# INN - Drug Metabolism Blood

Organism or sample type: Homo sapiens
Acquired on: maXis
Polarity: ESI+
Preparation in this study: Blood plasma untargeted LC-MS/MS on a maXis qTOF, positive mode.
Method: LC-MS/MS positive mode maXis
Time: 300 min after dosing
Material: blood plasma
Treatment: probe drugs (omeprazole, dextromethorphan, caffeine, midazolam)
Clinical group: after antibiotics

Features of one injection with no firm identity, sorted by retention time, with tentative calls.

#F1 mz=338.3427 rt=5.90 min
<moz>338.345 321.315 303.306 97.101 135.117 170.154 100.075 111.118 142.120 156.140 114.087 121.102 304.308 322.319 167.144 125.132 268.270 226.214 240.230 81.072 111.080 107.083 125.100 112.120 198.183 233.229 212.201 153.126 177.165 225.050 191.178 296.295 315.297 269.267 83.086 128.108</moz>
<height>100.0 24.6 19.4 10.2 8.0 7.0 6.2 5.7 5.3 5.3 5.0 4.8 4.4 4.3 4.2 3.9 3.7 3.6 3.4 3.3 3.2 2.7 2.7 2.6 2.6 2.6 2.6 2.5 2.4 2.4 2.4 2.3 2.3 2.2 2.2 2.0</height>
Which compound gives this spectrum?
A weak lead: FA 22:1 amide, C22H43NO, [M+H]+. Estimated probability 0.56.
Peak assignments: 338.345: C22H44NO+ precursor | 321.315: C22H41O+ (NH3 lost) | 303.306: C22H39+ (H2O + NH3 lost) | 296.295: C19H38NO+ (C3H6 lost) | 212.201: C13H26NO+ | 170.154: C10H20NO+ | 167.144: C11H19O+ | 135.117: C10H15+ | 128.108: C7H14NO+ | 125.132: C9H17+ | 121.102: C9H13+ | 111.118: C8H15+ | 111.080: C7H11O+ | 97.101: C7H13+ | 83.086: C6H11+

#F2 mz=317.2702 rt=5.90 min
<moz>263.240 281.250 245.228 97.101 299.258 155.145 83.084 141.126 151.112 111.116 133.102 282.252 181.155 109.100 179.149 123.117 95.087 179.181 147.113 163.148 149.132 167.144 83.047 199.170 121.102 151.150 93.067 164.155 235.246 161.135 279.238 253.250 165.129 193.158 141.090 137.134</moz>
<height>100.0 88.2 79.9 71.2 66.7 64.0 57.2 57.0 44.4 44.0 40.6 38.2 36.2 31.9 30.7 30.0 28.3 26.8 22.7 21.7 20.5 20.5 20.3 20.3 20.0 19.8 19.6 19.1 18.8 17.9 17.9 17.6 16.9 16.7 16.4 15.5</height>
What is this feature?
Ion formula C18H37O4+; adduct and structure open. A better scan would help confirm this.

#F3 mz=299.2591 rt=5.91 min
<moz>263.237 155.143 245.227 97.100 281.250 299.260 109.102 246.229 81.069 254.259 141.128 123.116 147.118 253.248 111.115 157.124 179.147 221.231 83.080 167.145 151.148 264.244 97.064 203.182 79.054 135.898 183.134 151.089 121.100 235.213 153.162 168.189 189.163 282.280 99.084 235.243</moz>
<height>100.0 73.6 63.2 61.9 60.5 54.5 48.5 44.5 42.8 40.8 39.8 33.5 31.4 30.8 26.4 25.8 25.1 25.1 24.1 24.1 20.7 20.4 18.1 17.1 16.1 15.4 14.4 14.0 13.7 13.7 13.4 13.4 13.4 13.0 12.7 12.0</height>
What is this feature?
Ion formula C18H35O3+; adduct and structure open. A better scan would help confirm this.

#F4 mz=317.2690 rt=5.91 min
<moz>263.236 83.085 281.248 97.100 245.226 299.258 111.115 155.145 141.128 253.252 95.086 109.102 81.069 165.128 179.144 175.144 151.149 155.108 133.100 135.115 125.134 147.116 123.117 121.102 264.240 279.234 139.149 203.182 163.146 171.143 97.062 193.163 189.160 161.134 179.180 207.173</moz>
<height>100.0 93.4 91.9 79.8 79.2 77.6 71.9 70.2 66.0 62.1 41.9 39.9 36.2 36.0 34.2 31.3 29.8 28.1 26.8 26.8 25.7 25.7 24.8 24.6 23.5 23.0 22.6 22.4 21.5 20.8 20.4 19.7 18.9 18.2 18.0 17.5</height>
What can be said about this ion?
Ion formula C18H37O4+; adduct and structure open.

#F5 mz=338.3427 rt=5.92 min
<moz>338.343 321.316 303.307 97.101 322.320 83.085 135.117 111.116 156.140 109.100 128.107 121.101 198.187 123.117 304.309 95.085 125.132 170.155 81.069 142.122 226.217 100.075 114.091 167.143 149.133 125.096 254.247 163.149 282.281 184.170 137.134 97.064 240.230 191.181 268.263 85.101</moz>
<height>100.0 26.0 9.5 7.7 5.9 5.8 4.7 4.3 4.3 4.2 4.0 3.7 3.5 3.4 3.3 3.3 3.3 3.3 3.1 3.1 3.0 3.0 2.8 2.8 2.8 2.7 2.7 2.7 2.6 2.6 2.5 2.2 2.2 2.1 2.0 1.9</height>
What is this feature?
A weak lead: FA 22:1 amide, C22H43NO, [M+H]+. Estimated probability 0.51.
Peak assignments: 338.343: C22H44NO+ precursor | 321.316: C22H41O+ (NH3 lost) | 303.307: C22H39+ (H2O + NH3 lost) | 282.281: C18H36NO+ (C4H8 lost) | 268.263: C17H34NO+ (C5H10 lost) | 226.217: C14H28NO+ | 184.170: C11H22NO+ | 170.155: C10H20NO+ | 167.143: C11H19O+ | 163.149: C12H19+ | 149.133: C11H17+ | 135.117: C10H15+ | 128.107: C7H14NO+ | 125.132: C9H17+ | 125.096: C8H13O+ | 123.117: C9H15+ | 121.101: C9H13+ | 114.091: C6H12NO+ | 100.075: C5H10NO+ | 97.101: C7H13+ | 95.085: C7H11+ | 85.101: C6H13+ | 81.069: C6H9+

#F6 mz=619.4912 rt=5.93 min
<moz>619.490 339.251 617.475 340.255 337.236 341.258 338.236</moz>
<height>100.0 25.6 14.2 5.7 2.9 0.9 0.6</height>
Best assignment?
Best ion formula, uncertain: C36H68NaO6+. This ion alone may not settle the call. Estimated probability 0.71.
Peak assignments: 619.490: C36H68NaO6+ precursor | 339.251: C18H36NaO4+ | 337.236: C18H34NaO4+

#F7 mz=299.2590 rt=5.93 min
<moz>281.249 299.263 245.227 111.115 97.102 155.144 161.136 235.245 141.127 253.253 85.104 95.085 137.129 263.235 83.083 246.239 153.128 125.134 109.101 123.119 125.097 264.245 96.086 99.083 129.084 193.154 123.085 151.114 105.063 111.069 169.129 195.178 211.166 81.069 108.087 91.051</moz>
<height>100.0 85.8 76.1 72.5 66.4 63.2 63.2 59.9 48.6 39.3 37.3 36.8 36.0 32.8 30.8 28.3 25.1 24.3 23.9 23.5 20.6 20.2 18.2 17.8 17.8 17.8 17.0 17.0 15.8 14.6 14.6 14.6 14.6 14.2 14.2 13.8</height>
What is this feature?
Neutral losses: H2O to 281.249, CH2O2 to 253.253, 3 H2O to 245.227. Fragments with one fitting formula: 155.144 C10H19O+, 153.128 C10H17O+, 125.134 C9H17+, 109.101 C8H13+, 97.102 C7H13+, 95.085 C7H11+. No confident formula. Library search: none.

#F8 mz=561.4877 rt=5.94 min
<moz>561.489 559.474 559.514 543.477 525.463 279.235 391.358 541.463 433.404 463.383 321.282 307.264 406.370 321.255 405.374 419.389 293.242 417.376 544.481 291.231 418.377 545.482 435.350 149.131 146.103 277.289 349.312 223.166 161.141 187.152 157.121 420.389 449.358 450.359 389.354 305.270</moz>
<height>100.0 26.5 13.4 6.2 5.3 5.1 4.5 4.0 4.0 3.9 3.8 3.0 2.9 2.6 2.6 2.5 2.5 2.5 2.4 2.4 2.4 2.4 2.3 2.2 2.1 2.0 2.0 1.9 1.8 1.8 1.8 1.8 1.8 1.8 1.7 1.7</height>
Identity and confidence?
Best ion formula, uncertain: C36H65O4+.

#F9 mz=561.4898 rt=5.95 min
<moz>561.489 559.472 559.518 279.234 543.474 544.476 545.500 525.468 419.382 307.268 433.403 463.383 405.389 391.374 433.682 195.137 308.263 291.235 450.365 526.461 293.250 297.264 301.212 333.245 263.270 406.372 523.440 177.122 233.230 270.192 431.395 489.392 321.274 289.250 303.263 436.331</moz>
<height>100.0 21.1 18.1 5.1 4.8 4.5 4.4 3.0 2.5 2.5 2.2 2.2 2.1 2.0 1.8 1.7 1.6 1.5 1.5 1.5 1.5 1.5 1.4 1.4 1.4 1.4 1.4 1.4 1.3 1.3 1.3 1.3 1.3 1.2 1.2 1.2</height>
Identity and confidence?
Best ion formula, uncertain: C36H65O4+.

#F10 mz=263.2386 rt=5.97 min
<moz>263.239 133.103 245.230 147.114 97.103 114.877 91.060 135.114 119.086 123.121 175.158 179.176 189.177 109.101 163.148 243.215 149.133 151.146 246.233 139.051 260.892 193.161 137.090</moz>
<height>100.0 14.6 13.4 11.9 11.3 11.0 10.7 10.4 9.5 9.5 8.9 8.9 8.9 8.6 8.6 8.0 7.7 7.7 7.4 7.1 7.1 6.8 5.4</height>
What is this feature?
Best ion formula, uncertain: C18H31O+. Possibly formed in the source.

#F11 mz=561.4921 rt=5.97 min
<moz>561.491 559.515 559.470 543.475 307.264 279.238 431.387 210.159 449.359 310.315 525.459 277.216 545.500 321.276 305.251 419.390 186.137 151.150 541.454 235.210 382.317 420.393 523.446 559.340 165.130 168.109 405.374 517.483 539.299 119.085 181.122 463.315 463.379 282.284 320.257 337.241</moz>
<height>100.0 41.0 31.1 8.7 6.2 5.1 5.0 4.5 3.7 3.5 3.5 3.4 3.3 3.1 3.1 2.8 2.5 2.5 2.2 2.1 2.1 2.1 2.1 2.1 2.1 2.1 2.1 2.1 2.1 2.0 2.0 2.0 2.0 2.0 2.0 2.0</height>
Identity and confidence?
Best ion formula, uncertain: C36H65O4+. A better scan would help confirm this.

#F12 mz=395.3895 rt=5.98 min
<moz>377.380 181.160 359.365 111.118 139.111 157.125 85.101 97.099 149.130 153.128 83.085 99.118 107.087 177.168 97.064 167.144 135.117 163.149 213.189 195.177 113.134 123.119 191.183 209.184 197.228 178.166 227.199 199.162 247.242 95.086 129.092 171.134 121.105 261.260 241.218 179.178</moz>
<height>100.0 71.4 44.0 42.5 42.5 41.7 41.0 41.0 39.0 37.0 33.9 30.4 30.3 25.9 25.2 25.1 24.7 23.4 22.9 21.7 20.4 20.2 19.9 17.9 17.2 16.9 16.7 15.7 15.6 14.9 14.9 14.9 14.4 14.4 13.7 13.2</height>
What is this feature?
Best ion formula, uncertain: C26H51O2+. A better scan would help confirm this.

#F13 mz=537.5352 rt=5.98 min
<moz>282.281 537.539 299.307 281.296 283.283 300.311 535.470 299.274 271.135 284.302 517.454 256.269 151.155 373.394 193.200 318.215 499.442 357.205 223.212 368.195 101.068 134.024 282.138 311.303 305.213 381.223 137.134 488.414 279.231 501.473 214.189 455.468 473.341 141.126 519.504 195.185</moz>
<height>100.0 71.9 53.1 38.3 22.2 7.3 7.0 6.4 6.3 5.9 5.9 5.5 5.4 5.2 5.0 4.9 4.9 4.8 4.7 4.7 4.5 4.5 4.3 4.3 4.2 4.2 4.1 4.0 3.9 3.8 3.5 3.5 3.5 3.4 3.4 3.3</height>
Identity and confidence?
[M+H]+ of C34H68N2O2; a weak lead is N-[2-(hexadecanoylamino)ethyl]hexadecanamide, CCCCCCCCCCCCCCCC(=O)NCCNC(=O)CCCCCCCCCCCCCCC or something close to it. A better scan would help confirm this. Estimated probability 0.63.
Peak assignments: 537.539: C34H69N2O2+ precursor | 299.307: C18H39N2O+ | 282.281: C18H36NO+ | 281.296: C18H37N2+
Chance of each structure for C34H68N2O2 [M+H]+: 0.63 N-[2-(hexadecanoylamino)ethyl]hexadecanamide, CCCCCCCCCCCCCCCC(=O)NCCNC(=O)CCCCCCCCCCCCCCC | 0.37 not listed

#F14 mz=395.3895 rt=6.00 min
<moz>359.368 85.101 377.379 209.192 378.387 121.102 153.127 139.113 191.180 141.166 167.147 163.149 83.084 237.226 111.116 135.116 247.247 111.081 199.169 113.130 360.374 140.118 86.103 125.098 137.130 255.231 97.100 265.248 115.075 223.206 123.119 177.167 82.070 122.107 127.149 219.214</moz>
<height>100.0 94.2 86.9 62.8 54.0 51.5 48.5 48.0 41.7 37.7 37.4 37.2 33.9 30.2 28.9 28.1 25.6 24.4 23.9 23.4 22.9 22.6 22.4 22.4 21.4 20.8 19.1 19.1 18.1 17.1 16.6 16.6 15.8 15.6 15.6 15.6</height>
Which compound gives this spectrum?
Best ion formula, uncertain: C26H51O2+. Estimated probability 0.86.
Peak assignments: 377.379: C26H49O+ (H2O lost) | 359.368: C26H47+ (2 H2O lost) | 255.231: C16H31O2+ | 223.206: C15H27O+ | 209.192: C14H25O+ | 199.169: C12H23O2+ | 191.180: C14H23+ | 163.149: C12H19+ | 153.127: C10H17O+ | 135.116: C10H15+ | 127.149: C9H19+ | 121.102: C9H13+ | 115.075: C6H11O2+ | 111.081: C7H11O+ | 85.101: C6H13+

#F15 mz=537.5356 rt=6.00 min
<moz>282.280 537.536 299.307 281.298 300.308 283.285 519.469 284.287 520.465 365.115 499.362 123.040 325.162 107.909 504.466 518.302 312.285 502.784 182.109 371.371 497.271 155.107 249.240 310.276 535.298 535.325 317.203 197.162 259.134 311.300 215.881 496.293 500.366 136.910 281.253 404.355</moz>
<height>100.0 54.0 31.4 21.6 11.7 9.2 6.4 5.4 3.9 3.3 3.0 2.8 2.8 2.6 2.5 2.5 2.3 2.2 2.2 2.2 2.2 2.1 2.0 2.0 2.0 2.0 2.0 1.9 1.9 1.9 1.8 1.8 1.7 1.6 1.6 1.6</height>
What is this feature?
[M+H]+ of C34H68N2O2; a weak lead is N-[2-(hexadecanoylamino)ethyl]hexadecanamide, CCCCCCCCCCCCCCCC(=O)NCCNC(=O)CCCCCCCCCCCCCCC or something close to it. Likely class: Fatty Acyls. A better scan would help confirm this. Estimated probability 0.63.
Peak assignments: 537.536: C34H69N2O2+ precursor | 299.307: C18H39N2O+ | 282.280: C18H36NO+
Chance of each structure for C34H68N2O2 [M+H]+: 0.63 N-[2-(hexadecanoylamino)ethyl]hexadecanamide, CCCCCCCCCCCCCCCC(=O)NCCNC(=O)CCCCCCCCCCCCCCC | 0.37 not listed

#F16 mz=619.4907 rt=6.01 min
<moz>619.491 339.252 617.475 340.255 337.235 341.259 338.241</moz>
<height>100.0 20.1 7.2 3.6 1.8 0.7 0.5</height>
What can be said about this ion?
Best ion formula, uncertain: C36H68NaO6+. This ion alone may not settle the call. Estimated probability 0.73.
Peak assignments: 619.491: C36H68NaO6+ precursor | 337.235: C18H34NaO4+
